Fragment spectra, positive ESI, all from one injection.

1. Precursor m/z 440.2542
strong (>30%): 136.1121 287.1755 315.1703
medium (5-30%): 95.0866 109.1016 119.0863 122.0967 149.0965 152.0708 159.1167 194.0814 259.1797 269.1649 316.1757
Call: Tentative composition C25H34N3O4+. Another ion of the same compound would help confirm this. (p = 0.56). Elutes at 5.1 min.

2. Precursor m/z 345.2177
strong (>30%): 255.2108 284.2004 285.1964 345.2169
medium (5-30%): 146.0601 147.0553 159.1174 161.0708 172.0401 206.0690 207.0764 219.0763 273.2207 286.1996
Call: Likely formula C20H28N2O3 ([M+H]+, ion C20H29N2O3+). This scan alone may not settle the call. (p = 0.79). Elutes at 5.1 min.

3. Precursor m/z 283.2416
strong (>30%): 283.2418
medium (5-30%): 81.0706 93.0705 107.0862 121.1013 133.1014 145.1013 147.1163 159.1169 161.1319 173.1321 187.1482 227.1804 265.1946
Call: Tentative composition C21H31+. (p = 0.65). Elutes at 5.1 min.

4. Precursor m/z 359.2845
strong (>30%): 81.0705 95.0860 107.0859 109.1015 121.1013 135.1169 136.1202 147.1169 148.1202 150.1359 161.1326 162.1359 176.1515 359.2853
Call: Small ions: 135.1169 C10H15+, 95.0860 C7H11+, 81.0705 C6H9+. Elutes at 5.1 min.

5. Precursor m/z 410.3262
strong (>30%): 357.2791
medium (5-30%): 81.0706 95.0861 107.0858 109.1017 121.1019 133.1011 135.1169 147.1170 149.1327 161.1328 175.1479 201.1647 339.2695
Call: Likely Deoxycholic acid, CC(CCC(=O)O)C1CCC2C3CCC4CC(O)CCC4(C)C3CC(O)C12C or a close isomer (C24H40O4, [M+NH4]+). Class: Steroids and steroid derivatives. (p = 0.82). Elutes at 5.1 min.
Chance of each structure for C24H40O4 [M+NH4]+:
  Deoxycholic acid, CC(CCC(=O)O)C1CCC2C3CCC4CC(O)CCC4(C)C3CC(O)C12C (0.26)
  Hyodeoxycholic acid, CC(CCC(=O)O)C1CCC2C3CC(O)C4CC(O)CCC4(C)C3CCC12C (0.08)
  ChenoDeoxyCholic acid, CC(CCC(=O)O)C1CCC2C3C(O)CC4CC(O)CCC4(C)C3CCC12C (0.08)
  CC(CCC(=O)O)C1CCC2C3CCC4CC(O)CCC4(C)C3C(O)CC12C (0.04)
  11beta,12beta-Dihydroxy-5beta-cholan-24-oic Acid, CC(CCC(=O)O)C1CCC2C3CCC4CCCCC4(C)C3C(O)C(O)C12C (0.04)
  other (0.50)

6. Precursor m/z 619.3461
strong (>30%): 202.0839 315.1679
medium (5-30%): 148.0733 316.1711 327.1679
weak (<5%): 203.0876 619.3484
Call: Likely Stercobilinogen, CCC1C(=O)NC(Cc2[nH]c(Cc3[nH]c(CC4NC(=O)C(C)C4CC)c(C)c3CCC(=O)O)c(CCC(=O)O)c2C)C1C (C33H48N4O6, [M+Na]+). (p = 0.77). Elutes at 5.1 min.
Chance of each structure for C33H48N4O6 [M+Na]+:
  Stercobilinogen, CCC1C(=O)NC(Cc2[nH]c(Cc3[nH]c(CC4NC(=O)C(C)C4CC)c(C)c3CCC(=O)O)c(CCC(=O)O)c2C)C1C (0.77)
  other (0.23)

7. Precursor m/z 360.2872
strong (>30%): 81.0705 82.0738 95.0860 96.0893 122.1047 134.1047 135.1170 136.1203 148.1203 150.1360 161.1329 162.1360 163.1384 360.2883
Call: Small ions: 135.1170 C10H15+, 95.0860 C7H11+, 81.0705 C6H9+. Elutes at 5.1 min.

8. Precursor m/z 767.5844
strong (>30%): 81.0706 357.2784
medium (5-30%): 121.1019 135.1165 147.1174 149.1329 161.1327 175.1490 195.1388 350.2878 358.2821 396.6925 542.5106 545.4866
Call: Likely formula C48H78O7 ([M+H]+, ion C48H79O7+). Elutes at 5.2 min.

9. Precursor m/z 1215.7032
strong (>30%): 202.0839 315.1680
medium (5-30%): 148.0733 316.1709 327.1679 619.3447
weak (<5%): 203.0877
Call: Tentative composition C66H96N8NaO12+. (p = 0.88). Elutes at 5.2 min.
Chance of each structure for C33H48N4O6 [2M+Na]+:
  Stercobilinogen, CCC1C(=O)NC(Cc2[nH]c(Cc3[nH]c(CC4NC(=O)C(C)C4CC)c(C)c3CCC(=O)O)c(CCC(=O)O)c2C)C1C (0.30)
  other (0.70)

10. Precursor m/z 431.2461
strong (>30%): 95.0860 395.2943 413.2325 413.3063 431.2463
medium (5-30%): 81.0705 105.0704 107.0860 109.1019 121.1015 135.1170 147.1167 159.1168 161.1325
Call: Small ions: 107.0860 C8H11+, 95.0860 C7H11+, 81.0705 C6H9+. Elutes at 5.2 min.

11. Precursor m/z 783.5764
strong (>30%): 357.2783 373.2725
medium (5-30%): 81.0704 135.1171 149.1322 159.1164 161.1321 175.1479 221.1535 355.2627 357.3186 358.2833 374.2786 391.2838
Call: Tentative composition C48H79O8+. Elutes at 5.2 min.

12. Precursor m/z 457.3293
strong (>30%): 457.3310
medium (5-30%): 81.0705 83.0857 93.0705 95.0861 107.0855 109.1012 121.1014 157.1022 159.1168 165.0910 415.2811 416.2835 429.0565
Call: Tentative composition C27H46NaO4+. (p = 0.66). Elutes at 5.2 min.

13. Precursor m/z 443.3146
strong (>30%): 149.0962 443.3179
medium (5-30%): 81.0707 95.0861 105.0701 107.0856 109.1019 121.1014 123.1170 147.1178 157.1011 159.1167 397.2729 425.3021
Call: Tentative composition C28H43O4+. (p = 0.50). Elutes at 5.2 min.

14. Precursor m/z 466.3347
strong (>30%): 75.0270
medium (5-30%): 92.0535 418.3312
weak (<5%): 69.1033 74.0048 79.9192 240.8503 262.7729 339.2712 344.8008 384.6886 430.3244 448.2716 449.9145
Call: Tentatively CSCCNC(=O)CCC(C)C1CCC2C3C(O)CC4CC(O)CCC4(C)C3CCC12C or a related isomer (C27H47NO3S, [M+H]+). Class: Steroids and steroid derivatives. (p = 0.51). Elutes at 5.2 min.
Chance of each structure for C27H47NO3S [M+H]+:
  CSCCNC(=O)CCC(C)C1CCC2C3C(O)CC4CC(O)CCC4(C)C3CCC12C (0.20)
  CSCCNC(=O)CCC(C)C1CCC2C3CCC4CC(O)CCC4(C)C3CC(O)C12C (0.08)
  CSCCNC(=O)CCC(C)C1CCC2C3CC(O)C4CC(O)CCC4(C)C3CCC12C (in silico) (0.05)
  other (0.67)

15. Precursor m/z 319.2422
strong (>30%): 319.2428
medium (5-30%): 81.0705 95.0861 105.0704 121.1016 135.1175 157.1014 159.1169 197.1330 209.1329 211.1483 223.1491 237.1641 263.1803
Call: Tentative composition C24H31+. (p = 0.77). Elutes at 5.3 min.

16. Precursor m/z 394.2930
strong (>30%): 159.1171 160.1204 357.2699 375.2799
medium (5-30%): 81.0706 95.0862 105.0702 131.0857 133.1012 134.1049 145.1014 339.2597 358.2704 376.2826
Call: Small ions: 159.1171 C12H15+, 145.1014 C11H13+, 95.0862 C7H11+. Elutes at 5.3 min.

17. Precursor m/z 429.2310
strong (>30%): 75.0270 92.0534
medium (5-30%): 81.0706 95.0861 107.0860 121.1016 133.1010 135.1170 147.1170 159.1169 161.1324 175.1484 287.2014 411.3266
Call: Small ions: 147.1170 C11H15+, 121.1016 C9H13+, 95.0861 C7H11+. Elutes at 5.3 min.

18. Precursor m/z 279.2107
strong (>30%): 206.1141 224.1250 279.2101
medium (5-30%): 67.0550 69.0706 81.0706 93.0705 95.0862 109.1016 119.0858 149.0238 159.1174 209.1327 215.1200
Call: Tentative composition C21H27+. Possibly formed in the source. Elutes at 5.3 min.

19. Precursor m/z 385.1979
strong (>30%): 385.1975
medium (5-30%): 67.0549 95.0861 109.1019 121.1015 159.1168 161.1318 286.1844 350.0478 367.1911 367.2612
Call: Tentative composition C21H30NaO5+. Elutes at 5.3 min.

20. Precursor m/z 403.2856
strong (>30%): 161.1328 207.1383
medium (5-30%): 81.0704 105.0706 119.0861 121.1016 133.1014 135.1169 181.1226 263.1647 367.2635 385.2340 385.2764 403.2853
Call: Tentative formulas, best first: C25H39O4+ (87% of fragment height). Mass differences fit H2O to 385.2764. Small ions: 161.1328 C12H17+, 133.1014 C10H13+, 119.0861 C9H11+. Elutes at 5.3 min.

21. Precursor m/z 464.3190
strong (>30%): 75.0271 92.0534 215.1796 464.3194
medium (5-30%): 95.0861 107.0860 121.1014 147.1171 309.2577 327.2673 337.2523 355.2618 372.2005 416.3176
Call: Likely formula C27H45NO3S ([M+H]+, ion C27H46NO3S+). (p = 0.70). Elutes at 5.4 min.
Chance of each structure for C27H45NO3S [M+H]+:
  CSCCNC(=O)CCC(C)C1CCC2C3CCC4CC(O)CCC4(C)C3CC(=O)C12C (in silico) (0.12)
  other (0.88)

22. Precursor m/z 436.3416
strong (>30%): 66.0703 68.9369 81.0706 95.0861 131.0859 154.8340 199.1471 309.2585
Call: Tentative composition C26H46NO4+. (p = 0.88). Elutes at 5.4 min.
Chance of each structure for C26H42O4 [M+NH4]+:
  CC(CO)CCCC(C)C1CCC2=C3OC(=O)C4CC(O)CCC4(C)C3CCC21C (0.09)
  seco-plakortolide K, CC(O)(CCCCCCCCCCCCc1ccccc1)CC1(C)OC(=O)CC1O (0.05)
  CC(CO)CCCC(C)C1CCC2C3=C(CCC21C)C1(C)CCC(O)CC1C(=O)O3 (0.04)
  other (0.82)

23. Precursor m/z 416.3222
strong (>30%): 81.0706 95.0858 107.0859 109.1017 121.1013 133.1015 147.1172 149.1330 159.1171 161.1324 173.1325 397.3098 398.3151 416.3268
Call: Small ions: 159.1171 C12H15+, 95.0858 C7H11+, 81.0706 C6H9+. Elutes at 5.4 min.

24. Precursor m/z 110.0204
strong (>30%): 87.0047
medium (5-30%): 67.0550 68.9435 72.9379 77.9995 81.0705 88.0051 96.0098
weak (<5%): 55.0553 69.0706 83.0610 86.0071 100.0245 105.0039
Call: Reads as magnesium adduct ion (MgC2H4N3O+). This scan alone may not settle the call. (p = 0.89). Elutes at 5.5 min.

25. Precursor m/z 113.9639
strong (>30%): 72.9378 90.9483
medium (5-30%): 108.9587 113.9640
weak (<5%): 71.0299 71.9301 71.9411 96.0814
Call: Reads as iron adduct ion (FeC2H4NO+). (p = 0.97). Elutes at 5.5 min.

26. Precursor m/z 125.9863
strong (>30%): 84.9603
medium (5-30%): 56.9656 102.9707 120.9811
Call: Reads as calcium adduct ion (CaC3H4NO2+). (p = 0.65). Elutes at 5.6 min.

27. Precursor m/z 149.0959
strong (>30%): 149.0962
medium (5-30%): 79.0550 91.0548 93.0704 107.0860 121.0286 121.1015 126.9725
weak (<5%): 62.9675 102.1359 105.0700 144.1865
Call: Ion formula C10H13O+; adduct and structure open. (p = 1.00). Elutes at 5.6 min.

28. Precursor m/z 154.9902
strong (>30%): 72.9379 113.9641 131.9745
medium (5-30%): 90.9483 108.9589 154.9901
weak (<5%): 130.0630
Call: Likely inorganic or metal-containing ion. (p = 0.80). Elutes at 5.6 min.

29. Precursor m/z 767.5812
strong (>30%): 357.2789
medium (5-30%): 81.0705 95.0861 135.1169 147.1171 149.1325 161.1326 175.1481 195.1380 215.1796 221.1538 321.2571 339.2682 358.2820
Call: Tentatively CC(CCC(=O)OC1CCC2(C)C(CCC3C2CC(O)C2(C)C(C(C)CCC(=O)O)CCC32)C1)C1CCC2C3CCC4CC(O)CCC4(C)C3CC(O)C12C or a related isomer (C48H78O7, [M+H]+). (p = 0.51). Elutes at 5.8 min.

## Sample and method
Organism: Rattus norvegicus
Acquired on: Q Exactive
Sample metadata: method: C18 reverse phase, positive mode, Q Exactive; latitude and longitude as deposited: 42.06 N, 87.67 W; sleep: ad libitum; extract: methanol-water methanol-water (1:1); time: time point 4; material: feces; strain: Sprague Dawley; treatment: prebiotic diet (GOS and polydextrose)
Data set: ONR Primary - Stool and Plasma
